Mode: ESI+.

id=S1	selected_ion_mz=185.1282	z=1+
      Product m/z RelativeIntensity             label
          41.0388                55           C3H5+
          57.0691                78           C4H9+
          70.0634                39
          72.0760                73
          84.0439                54         C4H6NO+
          85.0598                48
          86.0968                29
          98.0606               325 C5H8NO+ (loss of C4H9NO)
         100.0764                25
         126.0911               999 C7H12NO+ (loss of C2H5NO)
         127.1695                44
         170.0791               298
Assignment: Tentatively N-[3-(2-oxopyrrolidin-1-yl)propyl]acetamide, CC(=O)NCCCN1CCCC1=O (C9H16N2O2, [M+H]+). (p = 0.65). Retention time: 96 s.
Chance of each structure for C9H16N2O2 [M+H]+: N-[3-(2-oxopyrrolidin-1-yl)propyl]acetamide, CC(=O)NCCCN1CCCC1=O 0.65; not listed 0.35

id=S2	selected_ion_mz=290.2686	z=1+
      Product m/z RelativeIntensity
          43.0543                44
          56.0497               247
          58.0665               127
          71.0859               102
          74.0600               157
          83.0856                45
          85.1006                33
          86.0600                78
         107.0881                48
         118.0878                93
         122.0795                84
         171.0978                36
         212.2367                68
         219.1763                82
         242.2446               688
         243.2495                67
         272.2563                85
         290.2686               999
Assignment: The ion is C16H36NO3+. This scan alone may not settle the call. Retention time: 48 s.

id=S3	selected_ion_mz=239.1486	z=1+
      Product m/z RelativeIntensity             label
          45.0340               999          C2H5O+
          73.0398                41
          89.0593               234         C4H9O2+
          95.0871                56
          98.0972               134
         100.0876                27
         101.0564                46
         121.0974               101
         126.1286                40
         163.0664                28
         168.0477                47
         195.0901                98
         224.0631                58
Assignment: Tentatively pentaethylene glycol, OCCOCCOCCOCCOCCO (C10H22O6, [M+H]+). This spectrum alone may not be enough to confirm it. (p = 0.52). Retention time: 134 s.
Chance of each structure for C10H22O6 [M+H]+: pentaethylene glycol, OCCOCCOCCOCCOCCO 0.52; not listed 0.48

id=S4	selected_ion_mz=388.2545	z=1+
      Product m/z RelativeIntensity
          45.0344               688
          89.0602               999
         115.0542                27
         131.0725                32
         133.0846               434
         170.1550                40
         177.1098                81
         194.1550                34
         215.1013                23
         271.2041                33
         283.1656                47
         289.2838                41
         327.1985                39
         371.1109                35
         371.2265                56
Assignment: The ion is C16H38NO9+. This scan alone may not settle the call. Retention time: 91 s.

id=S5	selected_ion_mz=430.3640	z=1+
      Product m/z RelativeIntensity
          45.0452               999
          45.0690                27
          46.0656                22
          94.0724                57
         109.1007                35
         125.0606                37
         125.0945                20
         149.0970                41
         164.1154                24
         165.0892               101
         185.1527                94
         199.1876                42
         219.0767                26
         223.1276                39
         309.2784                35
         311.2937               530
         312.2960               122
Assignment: Ranked ion formulas (unconfirmed): C23H48N3O4+ (66% of fragment height). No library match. Retention time: 110 s.

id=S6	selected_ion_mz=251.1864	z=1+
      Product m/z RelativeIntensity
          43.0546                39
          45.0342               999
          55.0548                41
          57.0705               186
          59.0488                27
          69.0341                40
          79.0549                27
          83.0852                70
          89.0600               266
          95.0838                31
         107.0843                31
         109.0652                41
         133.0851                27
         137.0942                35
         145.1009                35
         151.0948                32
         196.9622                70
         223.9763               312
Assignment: Small ions: 89.0600 C4H9O2+, 57.0705 C4H9+, 45.0342 C2H5O+. Commonly read as 89.0600 (polyethylene glycol unit), though other structures fit. No formula scored well. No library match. Retention time: 75 s.

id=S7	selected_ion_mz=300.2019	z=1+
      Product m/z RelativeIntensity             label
          43.0182               148          C2H3O+
          43.0549                97           C3H7+
          45.0340               999          C2H5O+
          72.0450                42
          73.0651               143          C4H9O+
          85.1008               144          C6H13+
          89.0593               776         C4H9O2+
          96.0885                65
         133.0851               403        C6H13O3+
         151.0964                61        C6H15O4+
         163.0716                54
         177.1093                54
         210.1868                76
         216.0897                41
         238.1771                90
         255.2251               104
         258.1281               122
         259.9410                71
Assignment: [M+NH4]+ of C12H26O7, probably Hexaethylene glycol, OCCOCCOCCOCCOCCOCCO. (p = 0.86). Retention time: 31 s.
Chance of each structure for C12H26O7 [M+NH4]+: Hexaethylene glycol, OCCOCCOCCOCCOCCOCCO 0.86; not listed 0.14

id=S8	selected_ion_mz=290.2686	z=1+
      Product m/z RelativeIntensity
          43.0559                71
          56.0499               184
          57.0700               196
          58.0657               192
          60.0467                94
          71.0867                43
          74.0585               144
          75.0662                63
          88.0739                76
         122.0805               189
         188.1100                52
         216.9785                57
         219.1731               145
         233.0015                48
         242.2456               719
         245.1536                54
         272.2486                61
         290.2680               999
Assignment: The ion is C16H36NO3+. This scan alone may not settle the call. Retention time: 13 s.

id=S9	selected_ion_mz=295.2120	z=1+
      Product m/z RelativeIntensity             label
          43.0543                92           C3H7+
          45.0340               999          C2H5O+
          55.0530                27
          57.0696                86           C4H9+
          59.0498                34
          81.0691                39
          83.0846                61          C6H11+
          87.0452                33
          89.0598               756         C4H9O2+
          93.0689                24
          95.0852                63          C7H11+
          97.1004                30
         115.0717                26
         133.0859               147        C6H13O3+
         135.1128                30
         137.0904                25
         147.0773                29
         164.1089                26
Assignment: Tentatively 2-[2-[2-[2-(2-butoxyethoxy)ethoxy]ethoxy]ethoxy]ethanol, CCCCOCCOCCOCCOCCOCCO (C14H30O6, [M+H]+). Likely class: Organooxygen compounds. (p = 0.64). Retention time: 79 s.
Chance of each structure for C14H30O6 [M+H]+: 2-[2-[2-[2-(2-butoxyethoxy)ethoxy]ethoxy]ethoxy]ethanol, CCCCOCCOCCOCCOCCOCCO 0.64; not listed 0.36

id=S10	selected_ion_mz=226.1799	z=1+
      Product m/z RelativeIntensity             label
          55.0544               471           C4H7+
          57.0340               389          C3H5O+
          57.0710               430
          67.0561               231
          68.0497               217          C4H6N+
          69.0719               520
          70.0668               220
          79.0543               321           C6H7+
          81.0698               566           C6H9+
          83.0871               999
          93.0687               172           C7H9+
          95.0858               970          C7H11+
          97.0608               165
         107.0847               245          C8H11+
         121.1004               232          C9H13+
         131.0857               381 C10H11+ (loss of C3H13NO2)
         174.0981               263
         181.1700               147
Assignment: The ion is C13H24NO2+. (p = 0.99). Retention time: 50 s.

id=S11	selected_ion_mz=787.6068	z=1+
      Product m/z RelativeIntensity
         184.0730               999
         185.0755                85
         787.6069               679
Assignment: Tentative composition C44H85NO8P+. The selected precursor is its M+1 isotope peak. (p = 0.79). Retention time: 65 s.

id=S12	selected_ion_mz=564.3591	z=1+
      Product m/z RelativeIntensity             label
          45.0452                96
          73.0647                78          C4H9O+
          89.0598               999         C4H9O2+
         115.0571               101
         125.0927                93
         131.0702               252        C6H11O3+
         133.0865               575        C6H13O3+
         175.0913               265
         177.1128                51        C8H17O4+
         201.1063               236
         219.0996                88
         221.1358                70
         353.2120               174
         431.3348               119
         529.4144                52
         545.0756                56
         547.3254               316
         548.3342               116
Assignment: [M+NH4]+ of C24H50O13, probably dodecaethylene glycol, OCCOCCOCCOCCOCCOCCOCCOCCOCCOCCOCCOCCO. Likely class: Organooxygen compounds. (p = 0.85). Retention time: 98 s.
Chance of each structure for C24H50O13 [M+NH4]+: dodecaethylene glycol, OCCOCCOCCOCCOCCOCCOCCOCCOCCOCCOCCOCCO 0.85; OCCOCCOCCOCCOCCOCCCCOCCOCCOCCOCCOCCOO 0.03; not listed 0.12

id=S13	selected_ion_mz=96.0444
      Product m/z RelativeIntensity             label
          41.0386                31
          52.0308               180
          79.0414               999         C5H5N+•
          96.0442               332 C5H6NO+ precursor
Assignment: Tentatively Pyridine-N-oxide, [O-][n+]1ccccc1 (C5H5NO, [M+H]+). Likely class: Pyridines and derivatives. (p = 0.69). Retention time: 123 s.
Chance of each structure for C5H5NO [M+H]+: Pyridine-N-oxide, [O-][n+]1ccccc1 0.69; O=NC1=CCC=C1 (in silico) 0.04; not listed 0.27

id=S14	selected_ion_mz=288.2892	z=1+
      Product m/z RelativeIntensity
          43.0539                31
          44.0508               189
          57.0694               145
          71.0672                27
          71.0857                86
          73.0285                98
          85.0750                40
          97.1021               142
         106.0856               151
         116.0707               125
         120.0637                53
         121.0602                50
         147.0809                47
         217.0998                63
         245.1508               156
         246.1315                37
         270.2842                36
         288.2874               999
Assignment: Tentative composition C17H38NO2+. Retention time: 36 s.

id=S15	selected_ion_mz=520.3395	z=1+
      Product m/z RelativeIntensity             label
          45.0344               254          C2H5O+
          87.0440               126         C4H7O2+
          89.0593               838
         106.0852                30
         123.0813                26
         131.0696                32
         133.0852               999
         175.0924                70
         177.1124               260
         178.1151                48
         221.1364                89
         223.1486                29
         264.2654                35
         309.1889                71
         422.3047                31
         447.1240                31
         503.3049               350
         520.3323                74
Assignment: The ion is C26H51NO7P+. Likely class: Glycerophospholipids. This scan alone may not settle the call. (p = 0.92). Retention time: 94 s.

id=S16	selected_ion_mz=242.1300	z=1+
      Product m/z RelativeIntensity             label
          42.0334                49          C2H4N+
          57.0704               142           C4H9+
          69.0685                34
          91.0554                67
         102.0920                50        C5H12NO+
         107.0468                21
         143.1181                26
         147.1163                40 C11H15+ (loss of C2H6ClNO)
         151.0290               147
         168.0569               999 C9H11ClN+ (loss of C4H10O)
         168.2173                29
         169.0601                30
         170.0622                20
         170.1088                39
         186.0648                31
Assignment: [M+H]+ of C13H20ClNO; a weak lead is threo-Dihydrobupropion, CC(NC(C)(C)C)C(O)c1cccc(Cl)c1 or something close to it. This scan alone may not settle the call. (p = 0.68). Retention time: 130 s.
Chance of each structure for C13H20ClNO [M+H]+: threo-Dihydrobupropion, CC(NC(C)(C)C)C(O)c1cccc(Cl)c1 0.42; CC(NC(C)(C)C)C(O)c1ccccc1Cl (in silico) 0.03; 2-(tert-butylamino)-1-(4-chlorophenyl)propan-1-ol, CC(NC(C)(C)C)C(O)c1ccc(Cl)cc1 0.03; not listed 0.52

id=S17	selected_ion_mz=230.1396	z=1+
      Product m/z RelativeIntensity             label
          42.0338                65          C2H4N+
          43.0552                80
          44.0109                34
          44.0507                57
          57.0702                82           C4H9+
          58.0376                27
          58.0644                39          C3H8N+
          59.0603                34         C2H7N2+
          62.0603                57
          82.0651               140          C5H8N+
         105.0706                40           C8H9+
         107.0599                93         C6H7N2+
         124.0860               213        C6H10N3+
         133.0597                22
         148.0860               109 C8H10N3+ (loss of C4H6N2)
         149.0803               101
         161.1079                27 C10H13N2+ (loss of C2H3N3)
         230.1389               999 C12H16N5+ precursor
Assignment: The ion is C12H16N5+. Likely class: Diazines. This scan alone may not settle the call. (p = 0.92). Retention time: 15 s.

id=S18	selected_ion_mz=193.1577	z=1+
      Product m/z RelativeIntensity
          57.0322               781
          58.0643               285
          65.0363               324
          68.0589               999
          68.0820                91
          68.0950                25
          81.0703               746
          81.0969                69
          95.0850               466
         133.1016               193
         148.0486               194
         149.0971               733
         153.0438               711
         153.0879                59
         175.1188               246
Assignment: Tentative composition C13H21O+. This spectrum alone may not be enough to confirm it. Retention time: 35 s.

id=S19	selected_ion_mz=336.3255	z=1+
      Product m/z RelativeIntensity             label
          43.0537               219           C3H7+
          55.0564               278
          67.0545               448           C5H7+
          69.0693               246           C5H9+
          81.0676               361
          83.0851               591          C6H11+
          89.0598               412
          95.0837               419
          97.1008               175          C7H13+
          98.0954               171         C6H12N+
         109.1011               230          C8H13+
         114.0906               250        C6H12NO+
         115.0720               236
         123.1167               999          C9H15+
         128.1054               206
         131.0572               191
         175.1494               178
         319.2980               466 C22H39O+ (loss of NH3)
Assignment: Tentatively the lipid FA 22:2 amide (C22H41NO, [M+H]+). (p = 0.57). Retention time: 23 s.

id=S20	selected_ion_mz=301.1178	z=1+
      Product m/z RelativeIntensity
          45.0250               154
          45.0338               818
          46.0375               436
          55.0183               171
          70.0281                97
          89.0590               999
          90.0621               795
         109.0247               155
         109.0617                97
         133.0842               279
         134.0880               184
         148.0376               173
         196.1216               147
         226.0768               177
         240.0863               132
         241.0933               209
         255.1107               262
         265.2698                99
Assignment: Tentative composition C16H17N2O4+. Retention time: 87 s.

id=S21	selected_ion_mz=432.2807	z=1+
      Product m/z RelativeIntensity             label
          45.0342               553          C2H5O+
          55.0553                47
          69.0322                66
          87.0446               125         C4H7O2+
          89.0599               944         C4H9O2+
         119.0851               252          C9H11+
         131.0694                67        C6H11O3+
         133.0860               999        C6H13O3+
         134.0884                56
         135.0817               112
         159.0805                28
         175.0937                35
         177.1110               191        C8H17O4+
         178.1179                30
         203.1034                27
         207.0940                26
         221.1388                86       C10H21O5+
         415.2539               159 C18H39O10+ (loss of NH3)
Assignment: [M+NH4]+ of C18H38O10, probably Nonaethylene glycol, OCCOCCOCCOCCOCCOCCOCCOCCOCCO. Likely class: Organooxygen compounds. (p = 0.83). Retention time: 92 s.
Chance of each structure for C18H38O10 [M+NH4]+: Nonaethylene glycol, OCCOCCOCCOCCOCCOCCOCCOCCOCCO 0.83; not listed 0.17

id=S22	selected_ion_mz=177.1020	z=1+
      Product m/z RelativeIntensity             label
          43.0183                39
          44.0514                50
          45.0338               584          C2H5O+
          69.0457                39
          80.0494               999 C5H6N+ (loss of C5H7NO)
          89.0578                80
          98.0598               188 C5H8NO+ (loss of C5H5N)
         118.0653                28
         119.0865                39
         136.0885                52
         146.0603               120 C9H8NO+ (loss of CH5N)
         148.0760                29
         177.1015               400 C10H13N2O+ precursor
Assignment: [M+H]+ of C10H12N2O, probably cotinine, CN1C(=O)CCC1c1cccnc1. Likely class: Pyridines and derivatives. (p = 0.87). Retention time: 86 s.
Chance of each structure for C10H12N2O [M+H]+: cotinine, CN1C(=O)CCC1c1cccnc1 0.87; not listed 0.13

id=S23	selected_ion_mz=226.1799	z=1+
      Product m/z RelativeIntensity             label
          42.0425               204
          43.0552               242
          44.0144               183
          55.0548               602           C4H7+
          57.0343               350          C3H5O+
          57.0699               342           C4H9+
          67.0520               250
          69.0698               999           C5H9+
          80.0491               210
          81.0687               397
          83.0854               183          C6H11+
          95.0862               357          C7H11+
          96.0790               236
          97.0649               554          C6H9O+
         107.0864               484
         109.1005               305          C8H13+
         111.0802               471         C7H11O+
         131.0865               424
Assignment: Tentative composition C13H24NO2+. (p = 0.83). Retention time: 120 s.

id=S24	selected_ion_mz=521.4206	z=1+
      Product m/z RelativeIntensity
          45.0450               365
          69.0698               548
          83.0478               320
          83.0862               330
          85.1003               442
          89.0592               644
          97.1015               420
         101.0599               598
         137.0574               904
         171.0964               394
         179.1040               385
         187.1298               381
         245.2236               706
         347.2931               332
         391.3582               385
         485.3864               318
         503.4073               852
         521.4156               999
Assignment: Mass differences fit H2O to 503.4073. Small ions: 101.0599 C5H9O2+, 97.1015 C7H13+, 89.0592 C4H9O2+, 85.1003 C6H13+, 83.0862 C6H11+, 69.0698 C5H9+. Commonly read as 89.0592 (polyethylene glycol unit), though other structures fit. No formula scored well. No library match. Retention time: 77 s.

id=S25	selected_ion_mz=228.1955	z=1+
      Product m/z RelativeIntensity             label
          43.0536               100           C3H7+
          45.0340                96          C2H5O+
          55.0547               869           C4H7+
          57.0327                97          C3H5O+
          57.0703               200           C4H9+
          67.0543               634           C5H7+
          74.0613               173
          79.0539               290           C6H7+
          81.0709               999
          83.0475                99
          83.0857               467          C6H11+
          93.0713               124
          95.0861               864          C7H11+
          97.1009               143          C7H13+
          99.0782               202
         105.0706               122           C8H9+
         109.1011               485          C8H13+
         131.0864               117
Assignment: The ion is C13H26NO2+. (p = 1.00). Retention time: 8 s.

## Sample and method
Source: Homo sapiens
Acquired on: 6545 Q-TOF LC/MS
Run details: dose: 2 uL injection
Title: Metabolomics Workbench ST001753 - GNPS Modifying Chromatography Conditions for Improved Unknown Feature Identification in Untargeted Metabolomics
